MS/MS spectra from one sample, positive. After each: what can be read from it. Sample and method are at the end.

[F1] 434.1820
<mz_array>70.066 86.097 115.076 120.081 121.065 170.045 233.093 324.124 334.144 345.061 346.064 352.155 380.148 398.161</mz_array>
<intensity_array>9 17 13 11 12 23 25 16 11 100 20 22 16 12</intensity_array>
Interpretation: Mass differences fit 2 H2O to 398.161. Low-mass fragments fit 121.065 C8H9O+, 120.081 C8H10N+, 115.076 C6H11O2+, 86.097 C5H12N+, 70.066 C4H8N+. Often a marker: 86.097 (leucine or isoleucine immonium); isomers are possible. Observed at 4.5 min.

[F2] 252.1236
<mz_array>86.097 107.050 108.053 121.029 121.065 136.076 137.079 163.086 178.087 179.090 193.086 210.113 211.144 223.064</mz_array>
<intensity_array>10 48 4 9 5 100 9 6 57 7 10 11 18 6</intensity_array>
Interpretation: [M+H]+ of C13H17NO4, probably CCOC(=O)C(Cc1ccc(O)cc1)NC(C)=O. (p = 0.77). Observed at 4.5 min.
Annotated peaks: m/z 86.097 C5H12N+; m/z 107.050 C7H7O+ hydroxybenzyl; m/z 121.029 C7H5O2+; m/z 121.065 C8H9O+; m/z 136.076 C8H10NO+ tyrosine immonium; m/z 178.087 C10H12NO2+ (C3H6O2 lost); m/z 193.086 C11H13O3+ (C2H5NO lost); m/z 210.113 C11H16NO3+ (C2H2O lost)
Ranked candidates for C13H17NO4 [M+H]+: CCOC(=O)C(Cc1ccc(O)cc1)NC(C)=O (0.77); something else (0.23)

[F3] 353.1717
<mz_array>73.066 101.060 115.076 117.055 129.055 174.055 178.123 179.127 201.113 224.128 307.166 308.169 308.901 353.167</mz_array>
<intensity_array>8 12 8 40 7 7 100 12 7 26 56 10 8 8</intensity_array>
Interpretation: Low-mass fragments fit 129.055 C6H9O3+, 117.055 C5H9O3+, 115.076 C6H11O2+, 101.060 C5H9O2+, 73.066 C4H9O+. Tentative formulas, best first: C17H25N2O6+ (score 0.49, explains 84%). Observed at 4.5 min.

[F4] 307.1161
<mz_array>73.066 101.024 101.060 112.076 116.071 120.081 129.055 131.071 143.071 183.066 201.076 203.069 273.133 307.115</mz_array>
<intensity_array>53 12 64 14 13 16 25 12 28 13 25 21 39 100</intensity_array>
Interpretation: Low-mass fragments fit 143.071 C7H11O3+, 131.071 C6H11O3+, 129.055 C6H9O3+, 120.081 C8H10N+, 116.071 C5H10NO2+, 112.076 C6H10NO+, 101.060 C5H9O2+, 101.024 C4H5O3+, 73.066 C4H9O+. Often a marker: 120.081 (phenylalanine immonium); isomers are possible. Observed at 4.5 min.

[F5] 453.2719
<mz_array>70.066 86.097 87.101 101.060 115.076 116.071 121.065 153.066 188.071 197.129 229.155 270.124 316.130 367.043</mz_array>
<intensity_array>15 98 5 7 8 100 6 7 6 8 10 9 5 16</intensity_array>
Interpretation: Ion C22H37N4O6+, likely [M+H]+ of C22H36N4O6; structure open. (p = 0.77). Observed at 4.4 min.
Annotated peaks: m/z 70.066 C4H8N+; m/z 86.097 C5H12N+; m/z 101.060 C5H9O2+; m/z 115.076 C6H11O2+; m/z 116.071 C5H10NO2+; m/z 121.065 C8H9O+; m/z 153.066 C7H9N2O2+; m/z 188.071 C11H10NO2+; m/z 197.129 C10H17N2O2+; m/z 229.155 C11H21N2O3+

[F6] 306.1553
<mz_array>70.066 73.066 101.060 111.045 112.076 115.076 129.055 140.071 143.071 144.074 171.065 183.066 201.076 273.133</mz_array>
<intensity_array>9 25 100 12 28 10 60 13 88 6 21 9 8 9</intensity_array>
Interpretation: Tentative composition C13H24NO7+. (p = 0.59). Observed at 4.5 min.
Annotated peaks: m/z 73.066 C4H9O+; m/z 101.060 C5H9O2+; m/z 111.045 C6H7O2+; m/z 115.076 C6H11O2+; m/z 129.055 C6H9O3+; m/z 143.071 C7H11O3+; m/z 171.065 C8H11O4+; m/z 201.076 C9H13O5+

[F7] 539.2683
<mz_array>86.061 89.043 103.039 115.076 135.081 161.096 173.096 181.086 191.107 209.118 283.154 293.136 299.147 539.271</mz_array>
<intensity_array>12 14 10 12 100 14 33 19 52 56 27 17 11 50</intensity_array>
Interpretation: Low-mass fragments fit 135.081 C9H11O+, 115.076 C6H11O2+, 103.039 C4H7O3+, 86.061 C4H8NO+. Observed at 4.5 min.

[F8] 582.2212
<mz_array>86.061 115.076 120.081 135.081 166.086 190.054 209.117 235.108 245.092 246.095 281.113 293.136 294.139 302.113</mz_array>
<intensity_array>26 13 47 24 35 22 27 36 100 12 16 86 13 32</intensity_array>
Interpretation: Low-mass fragments fit 135.081 C9H11O+, 120.081 C8H10N+, 115.076 C6H11O2+, 86.061 C4H8NO+. Often a marker: 120.081 (phenylalanine immonium); isomers are possible. Observed at 4.5 min.

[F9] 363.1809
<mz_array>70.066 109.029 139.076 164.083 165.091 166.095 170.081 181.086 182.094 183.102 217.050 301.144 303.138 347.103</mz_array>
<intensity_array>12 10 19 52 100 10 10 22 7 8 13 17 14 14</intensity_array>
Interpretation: Low-mass fragments fit 109.029 C6H5O2+. Observed at 4.5 min.

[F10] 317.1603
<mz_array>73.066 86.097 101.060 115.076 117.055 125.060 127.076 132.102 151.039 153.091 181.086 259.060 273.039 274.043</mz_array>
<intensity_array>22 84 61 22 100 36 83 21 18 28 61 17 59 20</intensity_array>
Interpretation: Low-mass fragments fit 127.076 C7H11O2+, 125.060 C7H9O2+, 117.055 C5H9O3+, 115.076 C6H11O2+, 101.060 C5H9O2+, 86.097 C5H12N+, 73.066 C4H9O+. Often a marker: 86.097 (leucine or isoleucine immonium); isomers are possible. Tentative formulas, best first: C16H21N4O3+ (score 0.29, explains 82%). Observed at 4.5 min.

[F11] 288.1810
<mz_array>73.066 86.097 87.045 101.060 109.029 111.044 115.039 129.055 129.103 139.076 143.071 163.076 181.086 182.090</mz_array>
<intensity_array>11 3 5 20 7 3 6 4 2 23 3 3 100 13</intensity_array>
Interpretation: Low-mass fragments fit 115.039 C5H7O3+, 101.060 C5H9O2+, 87.045 C4H7O2+, 73.066 C4H9O+. Tentative formulas, best first: C14H26NO5+ (score 0.16, explains 60%). Observed at 4.5 min.

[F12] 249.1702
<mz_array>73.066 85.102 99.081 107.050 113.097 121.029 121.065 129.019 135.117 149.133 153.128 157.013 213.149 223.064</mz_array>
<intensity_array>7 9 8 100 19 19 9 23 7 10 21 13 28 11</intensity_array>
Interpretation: Mass differences fit 2 H2O to 213.149. Tentative formulas, best first: C12H25O5+ (score 0.54, explains 80%). If right, neutral C12H24O5, [M+H]+. Assuming C12H25O5+: fragments: 213.149 C12H21O3+, 153.128 C10H17O+, 149.133 C11H17+, 135.117 C10H15+, 121.065 C8H9O+, 113.097 C7H13O+, 107.050 C7H7O+, 99.081 C6H11O+, 85.102 C6H13+, 73.066 C4H9O+. Observed at 4.5 min.

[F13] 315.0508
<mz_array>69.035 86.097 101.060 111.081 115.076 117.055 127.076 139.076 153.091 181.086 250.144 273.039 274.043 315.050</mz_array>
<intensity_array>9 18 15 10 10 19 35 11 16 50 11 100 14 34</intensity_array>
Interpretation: Low-mass fragments fit 117.055 C5H9O3+, 111.081 C7H11O+, 101.060 C5H9O2+, 86.097 C5H12N+. Often a marker: 86.097 (leucine or isoleucine immonium); isomers are possible. Observed at 4.5 min.

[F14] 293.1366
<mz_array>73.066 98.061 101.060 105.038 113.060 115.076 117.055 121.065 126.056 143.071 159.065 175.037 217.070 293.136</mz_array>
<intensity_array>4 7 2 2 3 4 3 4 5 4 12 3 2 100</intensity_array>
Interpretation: Low-mass fragments fit 126.056 C6H8NO2+, 121.065 C8H9O+, 117.055 C5H9O3+, 115.076 C6H11O2+, 113.060 C6H9O2+, 101.060 C5H9O2+, 98.061 C5H8NO+. Observed at 4.5 min.

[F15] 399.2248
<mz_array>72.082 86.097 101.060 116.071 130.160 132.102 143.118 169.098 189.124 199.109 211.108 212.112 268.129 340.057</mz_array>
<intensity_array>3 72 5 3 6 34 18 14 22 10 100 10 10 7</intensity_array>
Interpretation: Low-mass fragments fit 143.118 C7H15N2O+, 132.102 C6H14NO2+, 130.160 C8H20N+, 86.097 C5H12N+. Often a marker: 86.097 (leucine or isoleucine immonium); isomers are possible. Tentative formulas, best first: C18H31N4O6+ (score 0.11, explains 91%). Observed at 4.5 min.

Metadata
Organism or sample type: Fusarium fujikuroi
Instrument: Q Exactive
Material: culture extract
Treatment: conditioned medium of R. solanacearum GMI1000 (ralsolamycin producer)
Medium: low-nitrogen ICI medium (6 mM NH4NO3)
Data set: Fusarium
